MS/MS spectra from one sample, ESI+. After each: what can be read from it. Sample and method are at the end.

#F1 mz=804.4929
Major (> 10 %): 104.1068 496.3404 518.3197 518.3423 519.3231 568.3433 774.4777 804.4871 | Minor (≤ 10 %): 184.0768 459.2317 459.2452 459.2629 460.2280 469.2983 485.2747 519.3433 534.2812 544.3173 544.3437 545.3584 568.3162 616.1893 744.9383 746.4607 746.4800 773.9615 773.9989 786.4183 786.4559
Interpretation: Precursor loses CH2O to 774.4777. Low-mass fragments fit 104.1068 C5H14NO+. Formula: undetermined. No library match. Elutes at 1.6 min.

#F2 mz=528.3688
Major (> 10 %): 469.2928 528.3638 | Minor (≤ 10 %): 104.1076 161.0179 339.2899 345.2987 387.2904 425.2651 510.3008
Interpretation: Precursor loses C3H9N to 469.2928. Low-mass fragments fit 104.1076 C5H14NO+. Formula: undetermined. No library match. Elutes at 1.8 min.

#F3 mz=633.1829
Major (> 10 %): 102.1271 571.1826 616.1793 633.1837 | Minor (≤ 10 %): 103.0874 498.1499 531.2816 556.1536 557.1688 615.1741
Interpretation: Low-mass fragments fit 103.0874 C4H11N2O+, 102.1271 C6H16N+. Formula: undetermined. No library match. Elutes at 2.1 min.

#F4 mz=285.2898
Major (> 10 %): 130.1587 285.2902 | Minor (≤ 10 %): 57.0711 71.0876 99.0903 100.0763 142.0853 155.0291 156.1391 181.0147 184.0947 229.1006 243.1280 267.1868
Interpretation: Low-mass fragments fit 156.1391 C9H18NO+, 130.1587 C8H20N+. Tentative formulas, best first: C17H37N2O+, score 0.18. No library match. Elutes at 2.1 min.

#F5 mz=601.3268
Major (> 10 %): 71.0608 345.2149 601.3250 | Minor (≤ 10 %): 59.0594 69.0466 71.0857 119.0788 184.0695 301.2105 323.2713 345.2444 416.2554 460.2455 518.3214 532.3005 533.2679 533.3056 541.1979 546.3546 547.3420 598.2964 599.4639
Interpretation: Low-mass fragments fit 71.0608 C3H7N2+, 59.0594 C2H7N2+. Tentative formulas, best first: C29H50N2O9P+, score 0.09. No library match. Elutes at 2.3 min.

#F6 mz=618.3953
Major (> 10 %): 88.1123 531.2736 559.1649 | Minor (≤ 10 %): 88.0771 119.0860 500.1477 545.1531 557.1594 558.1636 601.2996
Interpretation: Low-mass fragments fit 119.0860 C9H11+, 88.1123 C5H14N+. Formula: undetermined. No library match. Elutes at 2.7 min.

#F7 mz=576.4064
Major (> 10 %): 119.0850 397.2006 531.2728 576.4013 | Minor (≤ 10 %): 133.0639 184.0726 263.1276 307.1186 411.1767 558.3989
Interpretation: Tentative composition C30H59NO7P+. Elutes at 2.8 min.

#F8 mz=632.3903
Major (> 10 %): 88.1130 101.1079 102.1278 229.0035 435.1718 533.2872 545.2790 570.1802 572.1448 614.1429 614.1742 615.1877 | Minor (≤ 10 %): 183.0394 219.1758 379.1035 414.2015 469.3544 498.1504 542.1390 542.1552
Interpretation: Low-mass fragments fit 102.1278 C6H16N+, 101.1079 C5H13N2+, 88.1130 C5H14N+. Formula: undetermined. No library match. Elutes at 3.0 min.

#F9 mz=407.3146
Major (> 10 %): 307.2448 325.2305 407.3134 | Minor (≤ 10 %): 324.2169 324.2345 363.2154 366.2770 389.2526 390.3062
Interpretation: Tentative composition C23H44NaO4+. This ion alone may not settle the call. Elutes at 3.3 min.

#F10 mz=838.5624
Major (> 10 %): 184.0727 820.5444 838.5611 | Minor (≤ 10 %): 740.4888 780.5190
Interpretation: Ion C46H81NO10P+, likely [M+H]+ of C46H80NO10P; structure open. Class: Glycerophospholipids. (p = 0.78). Elutes at 3.8 min.
Peaks:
  m/z 184.0727 C5H15NO4P+
  m/z 740.4888 C40H71NO9P+ loss of C6H10O
  m/z 780.5190 C43H75NO9P+ loss of C3H6O
  m/z 820.5444 C46H79NO9P+ loss of H2O
  m/z 838.5611 C46H81NO10P+ (precursor)

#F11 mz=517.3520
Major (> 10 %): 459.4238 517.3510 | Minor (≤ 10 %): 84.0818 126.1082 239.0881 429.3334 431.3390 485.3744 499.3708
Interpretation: The ion is C29H50NaO6+. This ion alone may not settle the call. Elutes at 5.1 min.

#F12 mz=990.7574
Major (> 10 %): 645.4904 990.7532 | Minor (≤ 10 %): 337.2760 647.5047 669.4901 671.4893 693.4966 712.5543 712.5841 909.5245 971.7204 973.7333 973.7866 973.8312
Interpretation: Tentative composition C65H100NO6+. (p = 0.73). Elutes at 9.8 min.
Peaks:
  m/z 647.5047 C43H67O4+
  m/z 669.4901 C45H65O4+
  m/z 693.4966 C43H67NO6+•
  m/z 712.5543 C44H74NO6+
  m/z 973.7333 C65H97O6+ loss of NH3
  m/z 990.7532 C65H100NO6+ (precursor)

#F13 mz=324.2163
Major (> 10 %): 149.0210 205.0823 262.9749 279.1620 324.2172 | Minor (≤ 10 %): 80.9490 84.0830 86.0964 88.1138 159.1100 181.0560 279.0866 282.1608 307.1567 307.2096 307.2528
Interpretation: Tentative composition C18H30NO4+. The call may need more than this one scan. Elutes at 9.8 min.

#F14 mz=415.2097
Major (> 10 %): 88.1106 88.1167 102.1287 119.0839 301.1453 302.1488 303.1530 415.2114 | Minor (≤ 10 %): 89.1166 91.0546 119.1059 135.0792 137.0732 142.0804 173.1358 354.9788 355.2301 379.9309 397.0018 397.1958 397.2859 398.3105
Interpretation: Low-mass fragments fit 102.1287 C6H16N+, 91.0546 C7H7+. Formula: undetermined. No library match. Elutes at 10.0 min.

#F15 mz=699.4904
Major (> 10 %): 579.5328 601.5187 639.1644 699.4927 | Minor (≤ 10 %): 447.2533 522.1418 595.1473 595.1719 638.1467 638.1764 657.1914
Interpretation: Tentative composition C37H73NaO8P+. Elutes at 10.1 min.

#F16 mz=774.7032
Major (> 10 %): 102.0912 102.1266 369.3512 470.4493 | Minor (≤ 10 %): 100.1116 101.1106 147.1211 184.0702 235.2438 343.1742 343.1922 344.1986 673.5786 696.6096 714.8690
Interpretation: Low-mass fragments fit 102.1266 C6H16N+, 100.1116 C6H14N+. Formula: undetermined. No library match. Elutes at 10.6 min.

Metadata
Sample origin: Mus musculus
Study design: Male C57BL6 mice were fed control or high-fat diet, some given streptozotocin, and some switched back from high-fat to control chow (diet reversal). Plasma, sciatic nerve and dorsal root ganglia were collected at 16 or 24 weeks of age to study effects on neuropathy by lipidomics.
Run details: time: 24 weeks of age; treatment: high-fat diet plus streptozotocin; strain: C57BL/6; material: plasma
Data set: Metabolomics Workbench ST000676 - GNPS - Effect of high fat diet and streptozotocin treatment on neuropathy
